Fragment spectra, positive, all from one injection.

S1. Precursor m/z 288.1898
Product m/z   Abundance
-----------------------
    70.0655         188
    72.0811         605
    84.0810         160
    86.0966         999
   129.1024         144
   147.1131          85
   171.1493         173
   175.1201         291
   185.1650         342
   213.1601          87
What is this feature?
Low-mass fragments fit 147.1131 C6H15N2O2+, 86.0966 C5H12N+, 84.0810 C5H10N+, 72.0811 C4H10N+, 70.0655 C4H8N+. Observed at 0.8 min.

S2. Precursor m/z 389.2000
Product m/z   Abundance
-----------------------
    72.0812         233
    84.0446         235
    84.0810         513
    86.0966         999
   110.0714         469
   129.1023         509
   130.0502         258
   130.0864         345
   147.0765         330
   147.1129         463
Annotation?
Low-mass fragments fit 147.1129 C6H15N2O2+, 147.0765 C5H11N2O3+, 130.0864 C6H12NO2+, 130.0502 C5H8NO3+, 110.0714 C5H8N3+, 86.0966 C5H12N+, 84.0810 C5H10N+, 84.0446 C4H6NO+, 72.0812 C4H10N+. Observed at 0.7 min.

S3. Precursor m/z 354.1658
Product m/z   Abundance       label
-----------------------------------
    74.0604         480   C3H8NO+
    84.0808         394   C5H10N+
    86.0966         875   C5H12N+
   120.0810         398   C8H10N+
   129.1024         309
   136.0758         566  C8H10NO+
   145.0973         999 C6H13N2O2+
   165.0552         281   C9H9O3+
   173.0923         398 C7H13N2O3+
   182.0818         409 C9H12NO3+
Annotation?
[M+H]+ of C16H23N3O6; a weak lead is Ala-Thr-Tyr, CC(N)C(=O)NC(C(=O)NC(Cc1ccc(O)cc1)C(=O)O)C(C)O or something close to it. Confidence 0.51. Observed at 1.0 min.
Ranked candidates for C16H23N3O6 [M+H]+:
- Thr-Ala-Tyr, CC(NC(=O)C(N)C(C)O)C(=O)NC(Cc1ccc(O)cc1)C(=O)O, p=10%
- Ala-Thr-Tyr, CC(N)C(=O)NC(C(=O)NC(Cc1ccc(O)cc1)C(=O)O)C(C)O, p=10%
- none of these, p=80%

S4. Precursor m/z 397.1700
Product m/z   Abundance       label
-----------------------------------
    60.0448         159   C2H6NO+
    72.0811         180   C4H10N+
    84.0446         163   C4H6NO+
    84.0811         269   C5H10N+
    86.0965         180   C5H12N+
   110.0714         999   C5H8N3+
   120.0444         198   C7H6NO+
   129.1024         156
   136.0759         887  C8H10NO+
   182.0809         173 C9H12NO3+
Which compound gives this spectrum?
Best ion formula, uncertain: C15H26N4NaO7+. Another ion of the same compound would help confirm this. Confidence 0.58. Observed at 0.8 min.

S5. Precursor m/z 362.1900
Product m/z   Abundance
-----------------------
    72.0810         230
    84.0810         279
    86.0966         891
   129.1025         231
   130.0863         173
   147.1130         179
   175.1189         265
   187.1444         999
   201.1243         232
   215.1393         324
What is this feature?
Low-mass fragments fit 147.1130 C6H15N2O2+, 130.0863 C6H12NO2+, 86.0966 C5H12N+, 84.0810 C5H10N+, 72.0810 C4H10N+. Observed at 0.7 min.

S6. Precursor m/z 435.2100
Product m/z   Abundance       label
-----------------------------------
    70.0655         221    C4H8N+
    72.0812          92   C4H10N+
    74.0604         122   C3H8NO+
    84.0448          95   C4H6NO+
    84.0810         276   C5H10N+
    86.0966         999   C5H12N+
   110.0713         209   C5H8N3+
   136.0759         105  C8H10NO+
   173.1285         202 C8H17N2O2+
   391.1435         115
Identity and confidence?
Best ion formula, uncertain: C17H31N4O9+. A better scan would help confirm this. Confidence 0.63. Observed at 1.0 min.

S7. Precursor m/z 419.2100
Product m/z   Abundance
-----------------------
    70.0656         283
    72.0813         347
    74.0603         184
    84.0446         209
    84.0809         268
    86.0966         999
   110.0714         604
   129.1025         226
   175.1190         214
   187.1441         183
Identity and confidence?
Low-mass fragments fit 110.0714 C5H8N3+, 86.0966 C5H12N+, 84.0809 C5H10N+, 84.0446 C4H6NO+, 74.0603 C3H8NO+, 72.0813 C4H10N+, 70.0656 C4H8N+. Observed at 0.8 min.

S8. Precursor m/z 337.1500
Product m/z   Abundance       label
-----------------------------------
    70.0655         468    C4H8N+
    72.0810         178   C4H10N+
    84.0446         169   C4H6NO+
    84.0810         251   C5H10N+
    86.0967         266   C5H12N+
   102.0551         141  C4H8NO2+
   120.0809         999   C8H10N+
   129.1025         124
   177.1024         620 C10H13N2O+
   205.0970         132 C11H13N2O2+
Identity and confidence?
[M+H]+ of C15H20N4O5; a weak lead is NCC(=O)NC(Cc1ccccc1)C(=O)NCC(=O)NCC(=O)O or something close to it. Class: Polypeptides. Confidence 0.50. Observed at 1.2 min.
Ranked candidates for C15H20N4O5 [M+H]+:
- NCC(=O)NC(Cc1ccccc1)C(=O)NCC(=O)NCC(=O)O, p=50%
- none of these, p=50%

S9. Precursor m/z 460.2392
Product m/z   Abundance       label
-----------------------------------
    70.0655         269    C4H8N+
    72.0812         538   C4H10N+
    84.0446         342   C4H6NO+
    84.0809         457   C5H10N+
    86.0966         999   C5H12N+
   129.1023         425
   147.0765         164 C5H11N2O3+
   201.0871         277 C8H13N2O4+
   215.1402         238 C10H19N2O3+
   243.1336         114 C11H19N2O4+
Annotation?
C19H34N5O8+; most likely C19H33N5O8 as [M+H]+. No structure assigned. Confidence 0.87. Observed at 1.2 min.

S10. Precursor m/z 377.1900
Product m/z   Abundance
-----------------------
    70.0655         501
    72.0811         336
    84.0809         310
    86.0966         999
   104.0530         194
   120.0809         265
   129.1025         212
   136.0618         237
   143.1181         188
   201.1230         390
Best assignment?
Best ion formula, uncertain: C19H26N3O5+. What was isolated is the M+1 isotope of that ion. Confidence 0.50. Observed at 1.1 min.

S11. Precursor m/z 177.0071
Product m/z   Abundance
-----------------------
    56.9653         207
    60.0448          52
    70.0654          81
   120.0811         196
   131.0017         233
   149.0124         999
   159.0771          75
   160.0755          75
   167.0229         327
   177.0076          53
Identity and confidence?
Likely metal adduct ion. Confidence 0.58. Observed at 0.8 min.

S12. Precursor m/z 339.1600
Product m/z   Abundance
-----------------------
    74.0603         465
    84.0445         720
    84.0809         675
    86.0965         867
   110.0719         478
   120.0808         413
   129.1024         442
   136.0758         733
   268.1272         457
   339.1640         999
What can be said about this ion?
Low-mass fragments fit 136.0758 C8H10NO+, 120.0808 C8H10N+, 110.0719 C5H8N3+, 86.0965 C5H12N+, 84.0809 C5H10N+, 84.0445 C4H6NO+, 74.0603 C3H8NO+. Observed at 1.0 min.

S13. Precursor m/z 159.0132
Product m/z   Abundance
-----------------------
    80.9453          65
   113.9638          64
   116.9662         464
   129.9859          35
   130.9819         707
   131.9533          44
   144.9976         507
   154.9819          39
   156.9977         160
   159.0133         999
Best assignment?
Likely inorganic or metal-containing ion. Confidence 0.80. Observed at 1.2 min.

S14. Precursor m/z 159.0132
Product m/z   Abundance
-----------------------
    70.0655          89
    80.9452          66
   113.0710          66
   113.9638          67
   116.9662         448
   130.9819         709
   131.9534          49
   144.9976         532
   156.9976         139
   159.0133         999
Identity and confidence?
Likely inorganic or metal-containing ion. Confidence 0.80. Observed at 0.7 min.

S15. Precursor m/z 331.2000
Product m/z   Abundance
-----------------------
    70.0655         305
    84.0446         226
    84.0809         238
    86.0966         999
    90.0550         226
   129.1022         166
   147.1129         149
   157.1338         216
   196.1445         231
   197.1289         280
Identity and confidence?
Low-mass fragments fit 157.1338 C8H17N2O+, 147.1129 C6H15N2O2+, 90.0550 C3H8NO2+, 86.0966 C5H12N+, 84.0809 C5H10N+, 84.0446 C4H6NO+, 70.0655 C4H8N+. Observed at 1.0 min.

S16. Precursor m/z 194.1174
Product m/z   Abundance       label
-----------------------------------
    58.0656         197    C3H8N+
    70.0655          67    C4H8N+
    84.0810          64   C5H10N+
    86.0967          73   C5H12N+
   135.0442         639   C8H7O2+
   136.0756          85  C8H10NO+
   149.0123          75
   164.9845          50
   188.9247         153
   194.1179         999 C11H16NO2+ precursor
What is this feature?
[M]+ of C11H16NO2; a weak lead is (4-carboxyphenyl)methyl-trimethylazanium, C[N+](C)(C)Cc1ccc(C(=O)O)cc1 or something close to it. Confidence 0.51. Observed at 0.7 min.
Ranked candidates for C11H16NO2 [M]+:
- (4-carboxyphenyl)methyl-trimethylazanium, C[N+](C)(C)Cc1ccc(C(=O)O)cc1, p=40%
- (3-carboxyphenyl)methyl-trimethylazanium, C[N+](C)(C)Cc1cccc(C(=O)O)c1, p=3%
- none of these, p=57%

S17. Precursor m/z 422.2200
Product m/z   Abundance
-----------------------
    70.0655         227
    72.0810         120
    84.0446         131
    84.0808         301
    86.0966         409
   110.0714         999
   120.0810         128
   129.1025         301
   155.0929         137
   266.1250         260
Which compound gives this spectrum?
Low-mass fragments fit 155.0929 C6H11N4O+, 120.0810 C8H10N+, 110.0714 C5H8N3+, 86.0966 C5H12N+, 84.0808 C5H10N+, 84.0446 C4H6NO+, 72.0810 C4H10N+, 70.0655 C4H8N+. Observed at 1.2 min.

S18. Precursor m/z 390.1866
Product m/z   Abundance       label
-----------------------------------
    84.0446         200   C4H6NO+
    84.0810         138   C5H10N+
    86.0966         999   C5H12N+
   102.0552         188  C4H8NO2+
   129.1024         138
   147.1129         139 C6H15N2O2+
   148.0606         215 C5H10NO4+
   197.1288         153 C10H17N2O2+
   215.1396         413 C10H19N2O3+
   243.1340         192 C11H19N2O4+
Which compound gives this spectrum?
[M+H]+ of C16H27N3O8; a weak lead is Leu-Glu-Glu, CC(C)CC(N)C(=O)NC(CCC(=O)O)C(=O)NC(CCC(=O)O)C(=O)O or something close to it. Class: Polypeptides. Confidence 0.52. Observed at 1.0 min.
Ranked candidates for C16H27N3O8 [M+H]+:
- Leu-Glu-Glu, CC(C)CC(N)C(=O)NC(CCC(=O)O)C(=O)NC(CCC(=O)O)C(=O)O, p=40%
- Ile-Glu-Glu, CCC(C)C(N)C(=O)NC(CCC(=O)O)C(=O)NC(CCC(=O)O)C(=O)O, p=6%
- none of these, p=54%

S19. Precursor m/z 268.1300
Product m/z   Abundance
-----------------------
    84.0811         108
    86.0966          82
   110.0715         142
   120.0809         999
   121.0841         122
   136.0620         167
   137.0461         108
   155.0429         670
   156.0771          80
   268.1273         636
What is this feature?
Low-mass fragments fit 156.0771 C6H10N3O2+, 136.0620 C5H6N5+, 120.0809 C8H10N+, 110.0715 C5H8N3+, 86.0966 C5H12N+, 84.0811 C5H10N+. Observed at 0.7 min.

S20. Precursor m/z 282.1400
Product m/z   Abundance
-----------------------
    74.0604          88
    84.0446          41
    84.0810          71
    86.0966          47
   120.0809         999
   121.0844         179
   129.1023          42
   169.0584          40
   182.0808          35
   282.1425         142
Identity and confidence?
Low-mass fragments fit 74.0604 C3H8NO+. Observed at 0.7 min.

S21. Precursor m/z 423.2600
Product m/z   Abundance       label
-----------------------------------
    70.0654         146    C4H8N+
    84.0810         999   C5H10N+
    86.0965         486   C5H12N+
   110.0715         174   C5H8N3+
   120.0808         506   C8H10N+
   129.1024         865
   130.0864         570 C6H12NO2+
   136.0758         714  C8H10NO+
   147.1129         795 C6H15N2O2+
   249.1605         354 C14H21N2O2+
What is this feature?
[M+H]+ of C21H34N4O5; a weak lead is tyrosylisoleucyllysine, CCC(C)C(NC(=O)C(N)Cc1ccc(O)cc1)C(=O)NC(CCCCN)C(=O)O or something close to it. Class: Polypeptides. Confidence 0.52. Observed at 0.7 min.
Ranked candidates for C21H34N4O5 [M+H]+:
- tyrosylleucyllysine, CC(C)CC(NC(=O)C(N)Cc1ccc(O)cc1)C(=O)NC(CCCCN)C(=O)O, p=18%
- tyrosylisoleucyllysine, CCC(C)C(NC(=O)C(N)Cc1ccc(O)cc1)C(=O)NC(CCCCN)C(=O)O, p=4%
- none of these, p=78%

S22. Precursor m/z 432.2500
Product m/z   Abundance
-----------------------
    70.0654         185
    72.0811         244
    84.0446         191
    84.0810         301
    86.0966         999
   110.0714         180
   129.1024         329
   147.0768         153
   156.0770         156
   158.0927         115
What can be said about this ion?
Formula candidates: C23H34N3O5+, score 0.17. Low-mass fragments fit 158.0927 C6H12N3O2+, 156.0770 C6H10N3O2+, 147.0768 C5H11N2O3+, 110.0714 C5H8N3+, 86.0966 C5H12N+, 84.0810 C5H10N+, 84.0446 C4H6NO+, 72.0811 C4H10N+, 70.0654 C4H8N+. Observed at 0.9 min.

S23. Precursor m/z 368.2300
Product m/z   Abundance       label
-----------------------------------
    72.0812         120   C4H10N+
    84.0810         198   C5H10N+
    86.0966         406   C5H12N+
   102.0551         136  C4H8NO2+
   110.0715         388   C5H8N3+
   120.0809         217   C8H10N+
   129.1026         140
   136.0759         225  C8H10NO+
   156.0770         999 C6H10N3O2+
   182.0812         130 C9H12NO3+
Best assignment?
Best ion formula, uncertain: C17H30N5O4+. Another ion of the same compound would help confirm this. Confidence 0.56. Observed at 1.0 min.

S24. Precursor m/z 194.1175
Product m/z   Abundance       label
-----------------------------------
    58.0657         184    C3H8N+
    70.0656          59    C4H8N+
    84.0810          54   C5H10N+
    86.0966          47   C5H12N+
   135.0442         641   C8H7O2+
   148.1121          89  C10H14N+
   149.0123          57
   164.9843          37
   188.9249          54
   194.1178         999 C11H16NO2+ precursor
Identity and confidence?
[M]+ of C11H16NO2; best candidate, uncertain: (4-carboxyphenyl)methyl-trimethylazanium, C[N+](C)(C)Cc1ccc(C(=O)O)cc1. Confidence 0.54. Observed at 1.2 min.
Ranked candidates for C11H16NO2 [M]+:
- (4-carboxyphenyl)methyl-trimethylazanium, C[N+](C)(C)Cc1ccc(C(=O)O)cc1, p=54%
- (3-carboxyphenyl)methyl-trimethylazanium, C[N+](C)(C)Cc1cccc(C(=O)O)c1, p=6%
- none of these, p=40%

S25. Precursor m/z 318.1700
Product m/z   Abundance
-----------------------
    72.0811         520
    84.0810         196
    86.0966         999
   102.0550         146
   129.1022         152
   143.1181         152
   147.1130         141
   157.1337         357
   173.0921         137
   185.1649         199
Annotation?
Low-mass fragments fit 157.1337 C8H17N2O+, 147.1130 C6H15N2O2+, 143.1181 C7H15N2O+, 102.0550 C4H8NO2+, 86.0966 C5H12N+, 84.0810 C5H10N+, 72.0811 C4H10N+. Observed at 0.7 min.

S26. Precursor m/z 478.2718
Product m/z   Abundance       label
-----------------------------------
    84.0810         540   C5H10N+
    86.0967         513   C5H12N+
   104.0529         493  C4H10NS+
   110.0714         314   C5H8N3+
   129.1025         519
   130.0863         314 C6H12NO2+
   147.1130         640 C6H15N2O2+
   173.1285         999 C8H17N2O2+
   278.1537         409 C11H24N3O3S+
   478.2736         420 C20H40N5O6S+ precursor
What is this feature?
C20H40N5O6S+; most likely C20H39N5O6S as [M+H]+. No structure assigned. Class: Polypeptides. Confidence 0.84. Observed at 1.0 min.
Ranked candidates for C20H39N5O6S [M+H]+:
- CCC(C)C(NC(=O)C(N)CO)C(=O)NC(CCSC)C(=O)NC(CCCCN)C(=O)O (in silico), p=6%
- CSCCC(NC(=O)C(CC(C)C)NC(=O)C(N)CO)C(=O)NC(CCCCN)C(=O)O (in silico), p=4%
- none of these, p=90%

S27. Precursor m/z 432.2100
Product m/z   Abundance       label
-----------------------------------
    70.0656         209    C4H8N+
    72.0812         356   C4H10N+
    84.0446         166   C4H6NO+
    84.0810         356   C5H10N+
    86.0966         999   C5H12N+
   110.0713         279   C5H8N3+
   129.1024         233
   147.0764         177 C5H11N2O3+
   156.0772         160 C6H10N3O2+
   158.0927         186 C6H12N3O2+
Best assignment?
C17H30N5O8+; most likely C17H29N5O8 as [M+H]+. No structure assigned. A better scan would help confirm this. Confidence 0.85. Observed at 1.0 min.

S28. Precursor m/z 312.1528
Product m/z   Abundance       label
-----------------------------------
    70.0655         892    C4H8N+
    72.0812         502   C4H10N+
    84.0446         498   C4H6NO+
    84.0810         513   C5H10N+
   136.0759         931  C8H10NO+
   165.0548         999   C9H9O3+
   182.0816         532 C9H12NO3+
   199.0687         493 C6H12N2NaO4+
   215.1404         409
   312.1525         935 C12H23N3NaO5+ precursor
Which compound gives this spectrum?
Best ion formula, uncertain: C12H23N3NaO5+. Another ion of the same compound would help confirm this. Confidence 0.59. Observed at 1.2 min.

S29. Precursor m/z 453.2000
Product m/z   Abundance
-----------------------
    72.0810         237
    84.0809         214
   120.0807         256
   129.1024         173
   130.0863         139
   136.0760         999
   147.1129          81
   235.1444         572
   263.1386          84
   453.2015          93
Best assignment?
Low-mass fragments fit 147.1129 C6H15N2O2+, 136.0760 C8H10NO+, 130.0863 C6H12NO2+, 120.0807 C8H10N+, 84.0809 C5H10N+, 72.0810 C4H10N+. Observed at 0.7 min.

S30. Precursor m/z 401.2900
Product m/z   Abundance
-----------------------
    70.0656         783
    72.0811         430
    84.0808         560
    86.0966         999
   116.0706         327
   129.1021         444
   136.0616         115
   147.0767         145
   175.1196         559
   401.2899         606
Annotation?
Low-mass fragments fit 147.0767 C5H11N2O3+, 136.0616 C5H6N5+, 116.0706 C5H10NO2+, 86.0966 C5H12N+, 84.0808 C5H10N+, 72.0811 C4H10N+, 70.0656 C4H8N+. Observed at 0.8 min.

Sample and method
Sample origin: Mus musculus
Acquired on: Q Exactive
Preparation in this study: Tissue extracted with methanol-water (1:1), sulfadimethoxine internal standard; reverse phase C18 LC-MS/MS on Q Exactive, positive electrospray.
Material: caecum
Extract: methanol-water (1:1)
Method: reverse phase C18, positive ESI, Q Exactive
Title: ABX 3D Mouse Plates 1-16
Repository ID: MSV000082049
